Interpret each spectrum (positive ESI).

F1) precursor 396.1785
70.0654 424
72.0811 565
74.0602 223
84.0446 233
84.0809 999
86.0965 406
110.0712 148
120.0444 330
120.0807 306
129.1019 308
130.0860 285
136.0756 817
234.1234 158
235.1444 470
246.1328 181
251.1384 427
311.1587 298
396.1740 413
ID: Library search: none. Ranked ion formulas (unconfirmed): C15H30N3O7S+ 0.12. Small ions: 120.0807 C8H10N+, 86.0965 C5H12N+, 84.0809 C5H10N+, 84.0446 C4H6NO+, 74.0602 C3H8NO+, 72.0811 C4H10N+, 70.0654 C4H8N+. Elutes at 36 s.

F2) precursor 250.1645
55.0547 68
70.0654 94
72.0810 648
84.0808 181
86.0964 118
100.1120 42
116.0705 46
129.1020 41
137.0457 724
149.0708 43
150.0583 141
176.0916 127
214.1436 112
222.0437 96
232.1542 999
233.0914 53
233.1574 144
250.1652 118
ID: C11H24NO5+; most likely C11H23NO5 as [M+H]+. No structure assigned. Elutes at 33 s.
Possible structures for C11H23NO5 [M+H]+ (probability): 0.24 3-[butyl(methyl)amino]-6-(hydroxymethyl)oxane-2,4,5-triol, CCCCN(C)C1C(O)OC(CO)C(O)C1O | 0.11 3,4,5,6-tetrahydroxy-2-(pentylamino)hexanal, CCCCCNC(C=O)C(O)C(O)C(O)CO | 0.04 CCC(C)N(C)C1C(O)OC(CO)C(O)C1O | 0.61 none of these
Annotated peaks: 250.1652: precursor | 232.1542: C11H22NO4+ | 214.1436: C11H20NO3+ | 176.0916: C7H14NO4+ | 116.0705: C5H10NO2+ | 100.1120: C6H14N+ | 86.0964: C5H12N+ | 84.0808: C5H10N+ | 72.0810: C4H10N+ | 70.0654: C4H8N+ | 55.0547: C4H7+

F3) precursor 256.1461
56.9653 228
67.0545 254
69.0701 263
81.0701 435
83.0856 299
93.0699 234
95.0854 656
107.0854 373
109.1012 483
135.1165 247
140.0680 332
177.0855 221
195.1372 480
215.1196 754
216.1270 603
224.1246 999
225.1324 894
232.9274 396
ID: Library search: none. No formula scored well. Small ions: 135.1165 C10H15+, 109.1012 C8H13+, 107.0854 C8H11+, 95.0854 C7H11+, 93.0699 C7H9+, 83.0856 C6H11+, 81.0701 C6H9+, 69.0701 C5H9+, 67.0545 C5H7+. Elutes at 271 s.

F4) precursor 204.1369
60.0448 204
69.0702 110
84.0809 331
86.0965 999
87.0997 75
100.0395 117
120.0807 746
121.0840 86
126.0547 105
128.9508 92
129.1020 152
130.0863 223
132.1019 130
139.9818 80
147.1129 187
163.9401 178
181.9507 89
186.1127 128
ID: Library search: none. Ranked ion formulas (unconfirmed): C13H18NO+ 0.19. Small ions: 120.0807 C8H10N+, 86.0965 C5H12N+, 84.0809 C5H10N+, 69.0702 C5H9+, 60.0448 C2H6NO+. Elutes at 47 s.

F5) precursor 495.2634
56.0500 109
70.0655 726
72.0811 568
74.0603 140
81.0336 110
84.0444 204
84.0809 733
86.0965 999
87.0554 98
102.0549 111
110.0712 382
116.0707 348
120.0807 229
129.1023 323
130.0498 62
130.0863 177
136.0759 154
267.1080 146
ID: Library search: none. No formula scored well. Small ions: 130.0498 C5H8NO3+, 120.0807 C8H10N+, 116.0707 C5H10NO2+, 102.0549 C4H8NO2+, 87.0554 C3H7N2O+, 86.0965 C5H12N+, 84.0809 C5H10N+, 84.0444 C4H6NO+, 74.0603 C3H8NO+, 72.0811 C4H10N+, 70.0655 C4H8N+, 56.0500 C3H6N+. Elutes at 113 s.

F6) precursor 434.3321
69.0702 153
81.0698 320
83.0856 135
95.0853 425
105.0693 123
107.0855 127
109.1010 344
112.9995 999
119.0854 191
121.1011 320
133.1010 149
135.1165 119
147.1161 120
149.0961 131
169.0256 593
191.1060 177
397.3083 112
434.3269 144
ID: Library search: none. No formula scored well. Small ions: 147.1161 C11H15+, 135.1165 C10H15+, 133.1010 C10H13+, 121.1011 C9H13+, 119.0854 C9H11+, 109.1010 C8H13+, 107.0855 C8H11+, 105.0693 C8H9+, 95.0853 C7H11+, 83.0856 C6H11+, 81.0698 C6H9+, 69.0702 C5H9+. Elutes at 289 s.

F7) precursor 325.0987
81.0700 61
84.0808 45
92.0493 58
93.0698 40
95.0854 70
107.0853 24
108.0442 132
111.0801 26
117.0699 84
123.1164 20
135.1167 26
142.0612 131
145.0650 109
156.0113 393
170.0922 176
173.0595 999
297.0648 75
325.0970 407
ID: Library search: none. No formula scored well. Small ions: 117.0699 C9H9+, 95.0854 C7H11+, 92.0493 C6H6N+, 81.0700 C6H9+. Elutes at 211 s.

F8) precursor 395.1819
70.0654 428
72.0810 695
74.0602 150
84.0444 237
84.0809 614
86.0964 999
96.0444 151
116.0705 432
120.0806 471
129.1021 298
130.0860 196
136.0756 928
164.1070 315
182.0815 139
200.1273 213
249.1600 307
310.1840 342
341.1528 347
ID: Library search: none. No formula scored well. Small ions: 120.0806 C8H10N+, 116.0705 C5H10NO2+, 86.0964 C5H12N+, 84.0809 C5H10N+, 84.0444 C4H6NO+, 74.0602 C3H8NO+, 72.0810 C4H10N+, 70.0654 C4H8N+. Elutes at 83 s.

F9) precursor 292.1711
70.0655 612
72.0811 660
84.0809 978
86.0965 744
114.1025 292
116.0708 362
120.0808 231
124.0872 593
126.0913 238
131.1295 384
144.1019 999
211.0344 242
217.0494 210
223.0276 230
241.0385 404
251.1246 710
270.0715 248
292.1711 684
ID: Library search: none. No formula scored well. Small ions: 120.0808 C8H10N+, 116.0708 C5H10NO2+, 86.0965 C5H12N+, 84.0809 C5H10N+, 72.0811 C4H10N+, 70.0655 C4H8N+. Elutes at 135 s.

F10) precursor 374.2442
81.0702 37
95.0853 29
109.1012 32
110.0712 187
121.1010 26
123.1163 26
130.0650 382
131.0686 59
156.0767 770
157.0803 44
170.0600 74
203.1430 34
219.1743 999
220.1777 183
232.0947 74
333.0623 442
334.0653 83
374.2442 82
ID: C21H32N3O3+; most likely C21H31N3O3 as [M+H]+. No structure assigned. Elutes at 189 s.
Possible structures for C21H31N3O3 [M+H]+ (probability): 0.12 CC(C)(C)c1cc(CNC(Cc2cnc[nH]2)C(=O)O)cc(C(C)(C)C)c1O (in silico) | 0.03 CC(C)=CCCC(C)=CCCC(C)=CC(=O)NC(Cc1cnc[nH]1)C(=O)O (in silico) | 0.85 none of these
Annotated peaks: 374.2442: precursor | 219.1743: C15H23O+ | 170.0600: C11H8NO+ | 156.0767: C6H10N3O2+ | 130.0650: C9H8N+ | 110.0712: C5H8N3+

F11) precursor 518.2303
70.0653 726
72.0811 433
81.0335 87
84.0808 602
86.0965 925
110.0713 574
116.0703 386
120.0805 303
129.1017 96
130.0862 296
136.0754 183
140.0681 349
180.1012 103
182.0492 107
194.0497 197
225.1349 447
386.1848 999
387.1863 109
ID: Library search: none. No formula scored well. Small ions: 120.0805 C8H10N+, 116.0703 C5H10NO2+, 86.0965 C5H12N+, 84.0808 C5H10N+, 72.0811 C4H10N+, 70.0653 C4H8N+. Elutes at 166 s.

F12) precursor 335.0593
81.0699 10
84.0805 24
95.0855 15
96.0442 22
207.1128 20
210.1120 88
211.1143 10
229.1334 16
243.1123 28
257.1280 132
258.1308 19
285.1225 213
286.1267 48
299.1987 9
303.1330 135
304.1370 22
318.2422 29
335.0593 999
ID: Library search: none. No formula scored well. Small ions: 95.0855 C7H11+, 84.0805 C5H10N+. Elutes at 186 s.

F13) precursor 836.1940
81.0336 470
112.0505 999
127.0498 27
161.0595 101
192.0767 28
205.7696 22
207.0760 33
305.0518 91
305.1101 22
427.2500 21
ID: Ion formula probably C29H40N7O18P2+. Elutes at 92 s.
Possible structures for C29H39N7O18P2 [M+H]+ (probability): 0.23 Cc1cn(C2CC(O)C(COP(=O)(O)OC3CC(n4ccc(N)nc4=O)OC3COP(=O)(O)OC3CC(n4cc(C)c(=O)[nH]c4=O)OC3CO)O2)c(=O)[nH]c1=O | 0.20 Cc1cn(C2CC(OP(=O)(O)OCC3OC(n4cc(C)c(=O)[nH]c4=O)CC3OP(=O)(O)OCC3OC(n4ccc(N)nc4=O)CC3O)C(CO)O2)c(=O)[nH]c1=O | 0.03 Cc1cn(C2CC(O)C(COP(=O)(O)OC3CC(n4cc(C)c(=O)[nH]c4=O)OC3COP(=O)(O)OC3CC(n4ccc(N)nc4=O)OC3CO)O2)c(=O)[nH]c1=O (in silico) | 0.54 none of these
Annotated peaks: 112.0505: C4H6N3O+ | 81.0336: C5H5O+

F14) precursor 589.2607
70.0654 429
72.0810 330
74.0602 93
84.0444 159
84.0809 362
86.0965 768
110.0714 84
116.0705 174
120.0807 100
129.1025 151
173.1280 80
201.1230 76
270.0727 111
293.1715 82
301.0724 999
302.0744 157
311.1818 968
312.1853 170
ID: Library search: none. No formula scored well. Small ions: 129.1025 C6H13N2O+, 120.0807 C8H10N+, 116.0705 C5H10NO2+, 86.0965 C5H12N+, 84.0809 C5H10N+, 84.0444 C4H6NO+, 74.0602 C3H8NO+, 72.0810 C4H10N+, 70.0654 C4H8N+. Elutes at 128 s.

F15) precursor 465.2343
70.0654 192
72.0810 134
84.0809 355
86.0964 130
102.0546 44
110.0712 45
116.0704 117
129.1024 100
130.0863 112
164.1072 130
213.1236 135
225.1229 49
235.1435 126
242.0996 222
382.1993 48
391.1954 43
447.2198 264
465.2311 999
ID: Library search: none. No formula scored well. Small ions: 116.0704 C5H10NO2+, 102.0546 C4H8NO2+, 86.0964 C5H12N+, 84.0809 C5H10N+, 72.0810 C4H10N+, 70.0654 C4H8N+. Elutes at 39 s.

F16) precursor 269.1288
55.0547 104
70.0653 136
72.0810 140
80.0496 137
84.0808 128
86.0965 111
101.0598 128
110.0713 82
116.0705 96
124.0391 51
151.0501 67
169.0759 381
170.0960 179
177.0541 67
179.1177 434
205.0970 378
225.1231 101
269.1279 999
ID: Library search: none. Ranked ion formulas (unconfirmed): C16H17N2O2+ 0.13. Small ions: 170.0960 C12H12N+, 116.0705 C5H10NO2+, 86.0965 C5H12N+, 84.0808 C5H10N+, 80.0496 C5H6N+, 72.0810 C4H10N+, 70.0653 C4H8N+, 55.0547 C4H7+. Elutes at 141 s.

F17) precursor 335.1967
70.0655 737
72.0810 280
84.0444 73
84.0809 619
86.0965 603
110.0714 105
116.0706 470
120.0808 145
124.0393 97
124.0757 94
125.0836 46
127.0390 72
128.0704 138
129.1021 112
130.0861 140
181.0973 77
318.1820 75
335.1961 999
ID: Ion formula probably C18H27N2O4+. The call may need more than this one scan. Elutes at 135 s.
Annotated peaks: 335.1961: precursor | 181.0973: C9H13N2O2+ | 129.1021: C6H13N2O+ | 128.0704: C6H10NO2+ | 127.0390: C6H7O3+ | 124.0757: C7H10NO+ | 124.0393: C6H6NO2+ | 120.0808: C8H10N+ | 116.0706: C5H10NO2+ | 86.0965: C5H12N+ | 84.0809: C5H10N+ | 84.0444: C4H6NO+ | 72.0810: C4H10N+ | 70.0655: C4H8N+

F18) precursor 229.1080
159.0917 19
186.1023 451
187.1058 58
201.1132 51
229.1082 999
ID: C12H13N4O+; most likely C12H12N4O as [M+H]+. No structure assigned. Elutes at 179 s.
Possible structures for C12H12N4O [M+H]+ (probability): 0.39 CC1(C)CC2(C)OC(=N)C1(C#N)C2(C#N)C#N | 0.61 none of these
Annotated peaks: 229.1082: precursor | 201.1132: C11H13N4+ | 186.1023: C11H12N3+ | 159.0917: C10H11N2+

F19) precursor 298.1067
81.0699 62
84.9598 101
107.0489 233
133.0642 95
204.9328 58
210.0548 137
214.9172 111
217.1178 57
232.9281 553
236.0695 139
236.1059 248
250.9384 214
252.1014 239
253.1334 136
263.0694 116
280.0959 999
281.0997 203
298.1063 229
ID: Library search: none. No formula scored well. Neutral losses: H2O to 280.0959, H2O + NH3 to 263.0694, CH2O2 to 252.1014. Small ions: 81.0699 C6H9+. Elutes at 213 s.

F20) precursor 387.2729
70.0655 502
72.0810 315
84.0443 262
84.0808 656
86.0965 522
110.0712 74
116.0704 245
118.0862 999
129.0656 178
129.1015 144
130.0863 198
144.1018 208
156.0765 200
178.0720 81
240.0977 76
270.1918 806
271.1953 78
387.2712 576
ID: C17H35N6O4+; most likely C17H34N6O4 as [M+H]+. No structure assigned. Elutes at 51 s.
Annotated peaks: 387.2712: precursor | 270.1918: C12H24N5O2+ | 178.0720: C7H8N5O+ | 156.0765: C6H10N3O2+ | 144.1018: C7H14NO2+ | 129.1015: C6H13N2O+ | 129.0656: C5H9N2O2+ | 118.0862: C5H12NO2+ | 116.0704: C5H10NO2+ | 110.0712: C5H8N3+ | 86.0965: C5H12N+ | 84.0808: C5H10N+ | 84.0443: C4H6NO+ | 72.0810: C4H10N+ | 70.0655: C4H8N+

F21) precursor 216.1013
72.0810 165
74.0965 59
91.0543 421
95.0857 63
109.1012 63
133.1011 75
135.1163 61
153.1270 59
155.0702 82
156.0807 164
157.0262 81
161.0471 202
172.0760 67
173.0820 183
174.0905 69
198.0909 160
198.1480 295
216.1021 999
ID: Composition C13H14NO2+; not identified further. A better scan would help confirm this. Elutes at 178 s.
Annotated peaks: 216.1021: precursor | 198.0909: C13H12NO+ | 174.0905: C11H12NO+ | 172.0760: C11H10NO+ | 161.0471: C9H7NO2+• | 156.0807: C11H10N+ | 133.1011: C10H13+ | 95.0857: C7H11+ | 91.0543: C7H7+

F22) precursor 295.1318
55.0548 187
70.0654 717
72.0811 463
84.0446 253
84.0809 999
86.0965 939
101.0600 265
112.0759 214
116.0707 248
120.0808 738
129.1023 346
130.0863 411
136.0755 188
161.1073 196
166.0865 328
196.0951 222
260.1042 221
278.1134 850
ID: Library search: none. No formula scored well. Small ions: 161.1073 C10H13N2+, 120.0808 C8H10N+, 116.0707 C5H10NO2+, 101.0600 C5H9O2+, 86.0965 C5H12N+, 84.0809 C5H10N+, 84.0446 C4H6NO+, 72.0811 C4H10N+, 70.0654 C4H8N+, 55.0548 C4H7+. Elutes at 95 s.

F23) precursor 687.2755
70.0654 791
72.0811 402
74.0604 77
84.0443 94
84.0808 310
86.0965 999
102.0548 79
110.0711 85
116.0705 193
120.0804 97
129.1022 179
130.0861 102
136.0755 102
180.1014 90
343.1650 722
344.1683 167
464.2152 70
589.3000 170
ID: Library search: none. No formula scored well. Neutral losses: H3PO4 to 589.3000. Small ions: 120.0804 C8H10N+, 116.0705 C5H10NO2+, 102.0548 C4H8NO2+, 86.0965 C5H12N+, 84.0808 C5H10N+, 84.0443 C4H6NO+, 74.0604 C3H8NO+, 72.0811 C4H10N+, 70.0654 C4H8N+. Elutes at 163 s.

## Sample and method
Source: Mus musculus
Mass spectrometer: Q Exactive
Sample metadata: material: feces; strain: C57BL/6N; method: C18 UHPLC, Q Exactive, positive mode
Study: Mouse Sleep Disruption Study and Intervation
